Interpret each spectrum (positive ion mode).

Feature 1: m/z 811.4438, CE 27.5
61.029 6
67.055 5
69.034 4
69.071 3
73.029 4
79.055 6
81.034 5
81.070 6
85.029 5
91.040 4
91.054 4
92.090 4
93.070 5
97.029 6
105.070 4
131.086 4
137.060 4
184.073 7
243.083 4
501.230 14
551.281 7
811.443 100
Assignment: Low-mass fragments fit 131.086 C10H11+, 105.070 C8H9+, 97.029 C5H5O2+, 93.070 C7H9+, 91.054 C7H7+, 91.040 C3H7O3+, 85.029 C4H5O2+, 81.070 C6H9+, 81.034 C5H5O+, 79.055 C6H7+, 73.029 C3H5O2+, 69.034 C4H5O+, 61.029 C2H5O2+.

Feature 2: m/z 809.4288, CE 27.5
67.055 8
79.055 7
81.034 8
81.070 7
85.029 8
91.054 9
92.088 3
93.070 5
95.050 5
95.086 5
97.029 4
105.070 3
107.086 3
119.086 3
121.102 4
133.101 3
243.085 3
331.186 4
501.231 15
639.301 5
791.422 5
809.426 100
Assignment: Losses from the precursor: H2O to 791.422. Low-mass fragments fit 133.101 C10H13+, 121.102 C9H13+, 119.086 C9H11+, 107.086 C8H11+, 105.070 C8H9+, 97.029 C5H5O2+, 95.086 C7H11+, 95.050 C6H7O+, 93.070 C7H9+, 91.054 C7H7+, 85.029 C4H5O2+, 81.070 C6H9+, 81.034 C5H5O+, 79.055 C6H7+, 67.055 C5H7+.

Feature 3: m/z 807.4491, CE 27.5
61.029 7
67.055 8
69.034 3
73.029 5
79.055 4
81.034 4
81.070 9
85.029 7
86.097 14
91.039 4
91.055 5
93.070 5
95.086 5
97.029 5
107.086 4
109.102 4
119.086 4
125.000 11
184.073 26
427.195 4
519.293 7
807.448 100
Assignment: Low-mass fragments fit 119.086 C9H11+, 109.102 C8H13+, 107.086 C8H11+, 97.029 C5H5O2+, 95.086 C7H11+, 93.070 C7H9+, 91.055 C7H7+, 91.039 C3H7O3+, 86.097 C5H12N+, 85.029 C4H5O2+, 81.070 C6H9+, 81.034 C5H5O+, 79.055 C6H7+, 73.029 C3H5O2+, 69.034 C4H5O+, 67.055 C5H7+.

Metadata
Organism listed for the study: Prunus persica
MS platform: Q Exactive
Study: Reference metabolome of Prunus persica, several tissues, redundant spectra removed
